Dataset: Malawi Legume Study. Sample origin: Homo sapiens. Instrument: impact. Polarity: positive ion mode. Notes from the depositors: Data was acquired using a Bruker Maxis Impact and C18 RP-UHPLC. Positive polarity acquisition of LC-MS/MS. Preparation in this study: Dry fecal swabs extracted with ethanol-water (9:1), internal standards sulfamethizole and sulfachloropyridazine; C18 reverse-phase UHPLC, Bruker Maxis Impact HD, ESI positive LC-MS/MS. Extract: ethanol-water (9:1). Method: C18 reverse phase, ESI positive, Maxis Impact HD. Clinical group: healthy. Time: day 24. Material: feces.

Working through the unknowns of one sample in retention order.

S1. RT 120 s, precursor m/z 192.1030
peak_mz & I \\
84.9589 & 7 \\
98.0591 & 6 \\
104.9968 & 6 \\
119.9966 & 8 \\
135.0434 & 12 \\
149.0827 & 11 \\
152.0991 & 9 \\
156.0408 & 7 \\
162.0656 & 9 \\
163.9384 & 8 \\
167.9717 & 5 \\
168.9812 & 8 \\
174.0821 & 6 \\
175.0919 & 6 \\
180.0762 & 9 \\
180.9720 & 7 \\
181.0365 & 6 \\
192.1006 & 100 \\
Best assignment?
Tentative composition C11H14NO2+. This scan alone may not settle the call.

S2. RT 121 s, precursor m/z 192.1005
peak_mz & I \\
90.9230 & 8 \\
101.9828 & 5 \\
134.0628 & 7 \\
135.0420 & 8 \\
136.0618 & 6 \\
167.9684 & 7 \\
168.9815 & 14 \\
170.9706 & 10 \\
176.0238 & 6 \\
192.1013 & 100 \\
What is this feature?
Tentative composition C11H14NO2+. This scan alone may not settle the call.

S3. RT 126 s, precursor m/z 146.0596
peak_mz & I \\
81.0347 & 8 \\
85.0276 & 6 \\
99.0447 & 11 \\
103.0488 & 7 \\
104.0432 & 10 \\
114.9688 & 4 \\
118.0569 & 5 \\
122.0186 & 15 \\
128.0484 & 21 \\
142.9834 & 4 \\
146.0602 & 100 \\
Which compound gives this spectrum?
Tentative composition C9H8NO+. May be an in-source fragment.

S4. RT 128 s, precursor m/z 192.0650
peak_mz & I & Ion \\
128.0482 & 17 &  \\
132.0445 & 4 &  \\
146.0592 & 100 & C9H8NO+ (CH2O2 lost) \\
147.0662 & 6 &  \\
174.0540 & 47 & C10H8NO2+ (H2O lost) \\
175.0567 & 6 &  \\
192.0638 & 31 & C10H10NO3+ precursor \\
What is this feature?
[M+H]+ of C10H9NO3, probably (2-oxo-2,3-dihydro-1H-indol-3-yl)acetic acid, O=C(O)CC1C(O)=Nc2ccccc21. Confidence 0.78.
Candidates for C10H9NO3 [M+H]+, with the chance of each: (2-oxo-2,3-dihydro-1H-indol-3-yl)acetic acid, O=C(O)CC1C(O)=Nc2ccccc21 78%; 4-hydroxy-1,2-dihydroquinoline-2-carboxylic acid, O=C(O)C1C=C(O)c2ccccc2N1 3%; not listed 19%

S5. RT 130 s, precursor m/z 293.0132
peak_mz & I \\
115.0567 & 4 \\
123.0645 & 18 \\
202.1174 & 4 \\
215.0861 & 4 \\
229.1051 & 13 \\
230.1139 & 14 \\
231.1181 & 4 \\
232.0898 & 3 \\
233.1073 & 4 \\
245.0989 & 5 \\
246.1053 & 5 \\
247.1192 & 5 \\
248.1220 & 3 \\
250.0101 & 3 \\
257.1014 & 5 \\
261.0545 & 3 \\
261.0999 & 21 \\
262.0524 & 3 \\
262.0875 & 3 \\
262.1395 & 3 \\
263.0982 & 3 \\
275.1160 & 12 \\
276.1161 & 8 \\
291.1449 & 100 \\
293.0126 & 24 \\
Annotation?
Tentative composition C9H10N4NaO2S2+. This scan alone may not settle the call. Much of the strong signal is not assigned to this ion.

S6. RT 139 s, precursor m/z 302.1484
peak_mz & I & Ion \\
84.0436 & 5 & C4H6NO+ \\
114.0408 & 6 &  \\
114.0606 & 5 &  \\
115.0550 & 20 & C9H7+ \\
116.0510 & 8 &  \\
117.0710 & 8 & C9H9+ \\
125.0801 & 11 &  \\
130.0640 & 15 & C9H8N+ \\
130.8643 & 10 &  \\
132.0793 & 47 &  \\
132.9964 & 6 &  \\
159.0913 & 89 & C10H11N2+ \\
159.1325 & 7 &  \\
160.0973 & 7 &  \\
164.0723 & 7 &  \\
166.9796 & 6 &  \\
168.9578 & 5 &  \\
170.0601 & 37 & C11H8NO+ \\
172.0713 & 7 & C6H10N3O3+ \\
175.1155 & 6 &  \\
176.0251 & 5 &  \\
185.0886 & 7 &  \\
194.1360 & 6 &  \\
200.1297 & 9 &  \\
219.0118 & 8 &  \\
223.0329 & 6 &  \\
227.0234 & 8 &  \\
229.0028 & 7 &  \\
245.1261 & 5 &  \\
267.9165 & 9 &  \\
276.8536 & 8 &  \\
283.0214 & 6 &  \\
285.1213 & 100 & C16H17N2O3+ (NH3 lost) \\
286.1264 & 13 &  \\
288.3119 & 6 &  \\
302.1500 & 38 & C16H20N3O3+ precursor \\
Best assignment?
[M+H]+ of C16H19N3O3; probably trp-pro, NC(Cc1c[nH]c2ccccc12)C(=O)N1CCCC1C(=O)O or a near isomer. Likely class: Carboxylic acids and derivatives. Confidence 0.74.
Candidates for C16H19N3O3 [M+H]+, with the chance of each: trp-pro, NC(Cc1c[nH]c2ccccc12)C(=O)N1CCCC1C(=O)O 45%; not listed 55%

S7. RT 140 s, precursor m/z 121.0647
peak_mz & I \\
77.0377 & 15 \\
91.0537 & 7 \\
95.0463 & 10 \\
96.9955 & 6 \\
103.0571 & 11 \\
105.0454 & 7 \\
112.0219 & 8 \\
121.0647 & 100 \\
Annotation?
Tentative composition C8H9O+. This scan alone may not settle the call.

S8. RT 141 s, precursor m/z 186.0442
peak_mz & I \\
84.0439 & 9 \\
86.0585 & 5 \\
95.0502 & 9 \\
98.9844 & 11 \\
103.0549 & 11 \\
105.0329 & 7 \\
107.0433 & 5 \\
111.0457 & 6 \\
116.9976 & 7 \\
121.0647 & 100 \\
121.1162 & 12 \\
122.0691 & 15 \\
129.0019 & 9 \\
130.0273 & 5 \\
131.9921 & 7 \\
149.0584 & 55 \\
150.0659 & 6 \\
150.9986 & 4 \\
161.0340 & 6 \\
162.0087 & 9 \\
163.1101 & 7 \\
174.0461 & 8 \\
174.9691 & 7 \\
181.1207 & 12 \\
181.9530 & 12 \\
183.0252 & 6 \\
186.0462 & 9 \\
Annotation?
Small ions: 95.0502 C6H7O+.

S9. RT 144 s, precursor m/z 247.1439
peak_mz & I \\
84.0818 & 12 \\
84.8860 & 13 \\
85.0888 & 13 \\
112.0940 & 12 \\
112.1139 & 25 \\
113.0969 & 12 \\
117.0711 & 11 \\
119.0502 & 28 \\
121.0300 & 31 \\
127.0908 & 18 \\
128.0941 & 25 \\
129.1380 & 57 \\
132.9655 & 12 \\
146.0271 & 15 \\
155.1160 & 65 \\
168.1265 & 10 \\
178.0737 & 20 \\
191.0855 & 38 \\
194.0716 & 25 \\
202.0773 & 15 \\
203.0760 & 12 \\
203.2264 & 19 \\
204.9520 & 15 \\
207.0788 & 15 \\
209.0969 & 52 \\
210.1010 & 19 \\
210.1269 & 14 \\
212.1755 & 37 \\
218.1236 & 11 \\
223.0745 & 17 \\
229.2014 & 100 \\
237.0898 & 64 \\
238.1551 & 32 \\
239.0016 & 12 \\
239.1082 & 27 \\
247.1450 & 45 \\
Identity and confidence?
Tentative composition C14H19N2O2+. This scan alone may not settle the call. Much of the strong signal is not assigned to this ion.

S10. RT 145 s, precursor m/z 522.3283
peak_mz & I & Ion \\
116.0740 & 6 &  \\
126.0579 & 4 &  \\
155.1561 & 4 &  \\
156.8697 & 5 &  \\
167.1264 & 4 &  \\
169.1349 & 4 & C9H17N2O+ \\
183.1453 & 5 &  \\
190.0533 & 9 &  \\
191.0705 & 4 & C11H11O3+ \\
197.0112 & 4 &  \\
197.1301 & 5 & C10H17N2O2+ \\
211.1124 & 3 &  \\
211.1468 & 14 & C16H19+ \\
212.1473 & 5 &  \\
215.1373 & 20 &  \\
216.1385 & 6 &  \\
221.1017 & 4 &  \\
258.9128 & 4 &  \\
276.0200 & 4 &  \\
281.0815 & 4 &  \\
308.1938 & 5 & C11H26N5O5+ \\
311.2097 & 4 &  \\
312.1902 & 90 &  \\
313.1950 & 11 &  \\
337.1086 & 7 &  \\
352.1190 & 5 &  \\
404.0169 & 4 &  \\
409.2422 & 19 & C20H33N4O5+ \\
410.2478 & 5 &  \\
431.8674 & 4 &  \\
441.6598 & 4 &  \\
495.6649 & 4 &  \\
496.8633 & 4 &  \\
516.2092 & 4 &  \\
519.9273 & 4 &  \\
522.3302 & 100 & C26H44N5O6+ precursor \\
What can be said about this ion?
Ion C26H44N5O6+, likely [M+H]+ of C26H43N5O6; structure open. Likely class: Polypeptides. This scan alone may not settle the call. Confidence 0.93.
Candidates for C26H43N5O6 [M+H]+, with the chance of each: CCC(C)C(N)C(=O)N1CCCC1C(=O)N1CCCC1C(=O)N1CCCC1C(=O)NC(C(=O)O)C(C)C (in silico) 8%; CC(C)CC(N)C(=O)N1CCCC1C(=O)N1CCCC1C(=O)N1CCCC1C(=O)NC(C(=O)O)C(C)C (in silico) 7%; not listed 85%

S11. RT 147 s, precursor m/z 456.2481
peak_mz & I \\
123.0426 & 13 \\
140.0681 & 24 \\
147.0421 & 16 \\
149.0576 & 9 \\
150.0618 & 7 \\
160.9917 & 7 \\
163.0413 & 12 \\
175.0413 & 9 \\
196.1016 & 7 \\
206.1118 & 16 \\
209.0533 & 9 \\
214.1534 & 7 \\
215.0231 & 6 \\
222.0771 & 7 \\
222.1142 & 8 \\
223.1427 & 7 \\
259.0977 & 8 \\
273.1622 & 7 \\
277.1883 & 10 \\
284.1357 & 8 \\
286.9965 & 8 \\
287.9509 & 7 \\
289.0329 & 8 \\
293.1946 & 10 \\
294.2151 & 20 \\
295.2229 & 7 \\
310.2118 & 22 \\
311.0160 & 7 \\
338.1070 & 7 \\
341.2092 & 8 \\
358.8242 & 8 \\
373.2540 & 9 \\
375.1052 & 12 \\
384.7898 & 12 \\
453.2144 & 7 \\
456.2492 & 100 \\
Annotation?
Tentative composition C25H34N3O5+. This scan alone may not settle the call.

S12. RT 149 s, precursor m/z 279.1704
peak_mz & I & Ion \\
86.0945 & 20 &  \\
106.0354 & 7 &  \\
117.9961 & 7 &  \\
120.0799 & 100 & C8H10N+ \\
121.0779 & 5 &  \\
123.0470 & 7 &  \\
131.0485 & 5 & C9H7O+ \\
149.1357 & 8 &  \\
152.9825 & 5 &  \\
173.0976 & 10 &  \\
197.0154 & 7 &  \\
213.1069 & 6 &  \\
219.0961 & 10 &  \\
220.9920 & 10 &  \\
238.1178 & 5 &  \\
238.8465 & 8 &  \\
252.9264 & 9 &  \\
260.1713 & 6 &  \\
263.0688 & 12 &  \\
279.1683 & 20 & C15H23N2O3+ precursor \\
Best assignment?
Tentative composition C15H23N2O3+. Likely class: Carboxylic acids and derivatives. Confidence 0.70.

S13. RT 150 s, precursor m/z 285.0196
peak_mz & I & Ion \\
92.0490 & 12 & C6H6N+ from *c1ccc(N)cc1 \\
108.0452 & 14 & C6H6NO+ \\
156.0106 & 100 & C6H6NO2S+ from *S(=O)(=O)c1ccc(N)cc1 \\
157.0131 & 5 &  \\
158.0074 & 3 &  \\
285.0207 & 52 & C10H10ClN4O2S+ precursor \\
Which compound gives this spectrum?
[M+H]+ of C10H9ClN4O2S, probably Sulfachloropyridazine, Nc1ccc(S(=O)(=O)Nc2ccc(Cl)nn2)cc1. Likely class: Benzene and substituted derivatives. Confidence 0.88.
Candidates for C10H9ClN4O2S [M+H]+, with the chance of each: Sulfachloropyridazine, Nc1ccc(S(=O)(=O)Nc2ccc(Cl)nn2)cc1 88%; Sulfaclozine, Nc1ccc(S(=O)(=O)Nc2cncc(Cl)n2)cc1 4%; not listed 8%

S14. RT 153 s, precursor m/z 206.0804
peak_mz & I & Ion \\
77.0375 & 7 & C6H5+ phenyl \\
105.0315 & 8 &  \\
115.0524 & 7 &  \\
118.0654 & 46 & C8H8N+ from *c1c[nH]c2ccccc12 \\
130.0642 & 64 & C9H8N+ indolylmethyl (quinolinium) \\
131.0714 & 4 &  \\
132.0787 & 10 &  \\
143.0724 & 5 &  \\
144.0784 & 5 &  \\
146.0622 & 18 &  \\
160.0759 & 17 & C10H10NO+ (CH2O2 lost) \\
161.0732 & 7 &  \\
162.0781 & 4 &  \\
164.9765 & 5 &  \\
167.0596 & 6 &  \\
170.0605 & 22 & C11H8NO+ (2 H2O lost) \\
175.0361 & 6 &  \\
179.0017 & 4 &  \\
186.0349 & 6 &  \\
188.0705 & 28 & C11H10NO2+ (H2O lost) \\
189.0738 & 5 &  \\
194.9400 & 9 &  \\
195.0542 & 5 &  \\
197.0074 & 6 &  \\
197.0244 & 5 &  \\
197.1117 & 7 &  \\
204.0606 & 7 &  \\
206.0812 & 100 & C11H12NO3+ precursor \\
Which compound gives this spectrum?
[M+H]+ of C11H11NO3, probably Indolelactic acid, O=C(O)C(O)Cc1c[nH]c2ccccc12. Likely class: Indoles and derivatives. Confidence 0.85.
Candidates for C11H11NO3 [M+H]+, with the chance of each: Indolelactic acid, O=C(O)C(O)Cc1c[nH]c2ccccc12 85%; not listed 15%

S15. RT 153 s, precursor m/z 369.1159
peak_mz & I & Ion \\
117.0268 & 7 &  \\
118.0375 & 5 &  \\
148.0464 & 8 &  \\
149.0614 & 16 &  \\
154.9409 & 6 &  \\
163.0413 & 13 &  \\
169.0328 & 7 &  \\
172.1201 & 8 &  \\
177.0131 & 8 &  \\
177.0549 & 100 & C10H9O3+ \\
178.0409 & 7 &  \\
178.0620 & 7 &  \\
198.0785 & 7 &  \\
207.1409 & 10 &  \\
209.0912 & 6 &  \\
227.9265 & 5 &  \\
234.0411 & 7 &  \\
246.9101 & 5 &  \\
247.9404 & 12 &  \\
289.9501 & 7 &  \\
308.0294 & 7 &  \\
309.0904 & 11 &  \\
310.9294 & 6 &  \\
311.9477 & 8 &  \\
324.9673 & 6 &  \\
328.9725 & 9 &  \\
339.0745 & 7 &  \\
339.2269 & 6 &  \\
348.7374 & 10 &  \\
349.0133 & 15 &  \\
351.0816 & 7 &  \\
354.3837 & 9 &  \\
357.1175 & 10 &  \\
358.0023 & 8 &  \\
367.0899 & 9 &  \\
367.2340 & 7 &  \\
What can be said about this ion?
Tentatively 3-O-Feruloylquinic acid, COc1cc(C=CC(=O)OC2CC(O)(C(=O)O)CC(O)C2O)ccc1O or a related isomer (C17H20O9, [M+H]+). This scan alone may not settle the call. Confidence 0.63.
Candidates for C17H20O9 [M+H]+, with the chance of each: 3-O-Feruloylquinic acid, COc1cc(C=CC(=O)OC2CC(O)(C(=O)O)CC(O)C2O)ccc1O 23%; Methyl chlorogenate, COC(=O)C1(O)CC(O)C(O)C(OC(=O)C=Cc2ccc(O)c(O)c2)C1 20%; 4-Feruloylquinic acid, COc1cc(C=CC(=O)OC2C(O)CC(O)(C(=O)O)CC2O)ccc1O 12%; not listed 45%

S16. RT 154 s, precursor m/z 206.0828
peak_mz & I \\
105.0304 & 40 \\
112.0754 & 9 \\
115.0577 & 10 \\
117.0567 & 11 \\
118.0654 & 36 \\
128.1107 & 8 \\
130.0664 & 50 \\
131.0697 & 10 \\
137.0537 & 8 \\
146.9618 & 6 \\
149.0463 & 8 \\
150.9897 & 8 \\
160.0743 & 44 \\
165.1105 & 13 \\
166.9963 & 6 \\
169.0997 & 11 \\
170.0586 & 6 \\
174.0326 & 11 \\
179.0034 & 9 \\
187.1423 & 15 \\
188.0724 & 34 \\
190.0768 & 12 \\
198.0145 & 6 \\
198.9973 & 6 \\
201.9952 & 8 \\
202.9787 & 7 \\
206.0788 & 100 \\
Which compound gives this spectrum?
Losses from the precursor: H2O to 188.0724. Small ions: 130.0664 C9H8N+, 118.0654 C8H8N+.
